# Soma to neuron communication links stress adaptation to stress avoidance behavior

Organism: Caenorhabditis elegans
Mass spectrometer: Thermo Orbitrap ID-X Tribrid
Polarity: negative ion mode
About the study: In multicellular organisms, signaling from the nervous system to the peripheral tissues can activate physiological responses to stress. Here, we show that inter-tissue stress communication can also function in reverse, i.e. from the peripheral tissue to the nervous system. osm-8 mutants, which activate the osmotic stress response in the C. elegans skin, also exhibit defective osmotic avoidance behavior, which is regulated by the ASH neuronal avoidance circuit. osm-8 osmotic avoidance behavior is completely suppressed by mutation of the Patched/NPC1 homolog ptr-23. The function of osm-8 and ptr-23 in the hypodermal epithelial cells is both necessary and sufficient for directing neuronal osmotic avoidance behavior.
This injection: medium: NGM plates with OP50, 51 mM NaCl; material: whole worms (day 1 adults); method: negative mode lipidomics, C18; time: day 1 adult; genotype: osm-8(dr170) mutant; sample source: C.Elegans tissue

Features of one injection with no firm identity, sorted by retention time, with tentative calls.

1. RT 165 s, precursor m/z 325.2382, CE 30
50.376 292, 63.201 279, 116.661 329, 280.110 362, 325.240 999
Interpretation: Best ion formula, uncertain: C19H33O4-. A better scan would help confirm this. The spectrum may be mixed.

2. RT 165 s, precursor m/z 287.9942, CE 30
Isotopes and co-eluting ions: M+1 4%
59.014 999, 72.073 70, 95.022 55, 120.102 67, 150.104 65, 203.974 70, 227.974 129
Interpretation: Neutral losses: C2H4O2 to 227.974. Ranked ion formulas (unconfirmed): C6H11NO8PS- (score 0.10, explains 62%).

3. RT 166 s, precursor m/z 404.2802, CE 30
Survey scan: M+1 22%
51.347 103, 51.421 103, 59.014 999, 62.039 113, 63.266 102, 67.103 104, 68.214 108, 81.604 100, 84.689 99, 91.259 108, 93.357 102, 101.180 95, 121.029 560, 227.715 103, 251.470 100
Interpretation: Likely formula C24H39NO4 ([M-H]-, ion C24H38NO4-).
Peaks: 59.014 C2H3O2-; 121.029 C7H5O2-

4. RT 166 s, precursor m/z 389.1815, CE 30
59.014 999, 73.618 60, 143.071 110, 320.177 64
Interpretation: Best ion formula, uncertain: C18H29O9-. The spectrum may be mixed.
Peaks: 59.014 C2H3O2-; 143.071 C7H11O3-

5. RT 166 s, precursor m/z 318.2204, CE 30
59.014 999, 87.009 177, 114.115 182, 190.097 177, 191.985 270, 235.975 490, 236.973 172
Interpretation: Unassigned. The spectrum may be mixed.

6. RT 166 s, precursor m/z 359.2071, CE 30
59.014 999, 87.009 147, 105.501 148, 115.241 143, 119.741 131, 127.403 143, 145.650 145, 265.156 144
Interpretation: Best ion formula, uncertain: C18H31O7-. The spectrum may be mixed.
Peaks: 59.014 C2H3O2-; 87.009 C3H3O3-

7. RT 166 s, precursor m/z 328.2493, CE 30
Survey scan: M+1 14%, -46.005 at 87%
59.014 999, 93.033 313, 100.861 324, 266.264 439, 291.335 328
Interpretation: Best ion formula, uncertain: C18H34NO4-. A better scan would help confirm this.

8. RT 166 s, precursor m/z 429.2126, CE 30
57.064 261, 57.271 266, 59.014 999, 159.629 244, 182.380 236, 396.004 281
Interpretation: Best ion formula, uncertain: C21H33O9-. A better scan would help confirm this. Much of the strong signal is not assigned to this ion. The spectrum may be mixed.

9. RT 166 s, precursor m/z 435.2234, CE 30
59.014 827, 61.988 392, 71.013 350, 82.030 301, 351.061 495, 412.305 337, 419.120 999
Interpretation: Best ion formula, uncertain: C20H35O10-. A better scan would help confirm this. The spectrum may be mixed.

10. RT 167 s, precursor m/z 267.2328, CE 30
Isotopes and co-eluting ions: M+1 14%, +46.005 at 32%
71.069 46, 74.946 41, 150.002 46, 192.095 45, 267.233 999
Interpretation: Ion formula C17H31O2-; adduct and structure open. A better scan would help confirm this.

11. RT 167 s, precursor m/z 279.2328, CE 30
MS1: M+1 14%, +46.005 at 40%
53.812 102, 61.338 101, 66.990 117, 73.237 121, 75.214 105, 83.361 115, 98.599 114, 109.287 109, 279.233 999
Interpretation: Best ion formula, uncertain: C18H31O2-. Possibly formed in the source.

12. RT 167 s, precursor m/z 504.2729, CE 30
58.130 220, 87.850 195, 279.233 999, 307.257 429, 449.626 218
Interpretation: Best ion formula, uncertain: C24H43NO8P-. A better scan would help confirm this.

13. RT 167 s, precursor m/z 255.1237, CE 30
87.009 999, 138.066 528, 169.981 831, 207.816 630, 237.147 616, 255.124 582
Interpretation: Best ion formula, uncertain: C13H19O5-. A better scan would help confirm this. The spectrum may be mixed.

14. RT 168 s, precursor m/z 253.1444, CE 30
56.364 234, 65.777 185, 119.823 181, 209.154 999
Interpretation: Tentatively C=C1C(=O)OC(CCCCCCCC)C1C(=O)O or a related isomer (C14H22O4, [M-H]-). A better scan would help confirm this. The spectrum may be mixed.
Peaks: 209.154 C13H21O2-
Structure candidates for C14H22O4 [M-H]-, most likely first: C=C1C(=O)OC(CCCCCCCC)C1C(=O)O, p=37%; none of these, p=63%

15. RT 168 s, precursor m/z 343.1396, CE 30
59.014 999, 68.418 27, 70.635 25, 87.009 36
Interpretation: Ion formula C16H23O8-; adduct and structure open. A better scan would help confirm this. The spectrum may be mixed.
Peaks: 59.014 C2H3O2-

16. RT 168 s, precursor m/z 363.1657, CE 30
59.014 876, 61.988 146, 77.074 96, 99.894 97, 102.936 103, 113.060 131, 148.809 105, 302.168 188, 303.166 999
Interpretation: Best ion formula, uncertain: C16H27O9-. A better scan would help confirm this. The spectrum may be mixed.
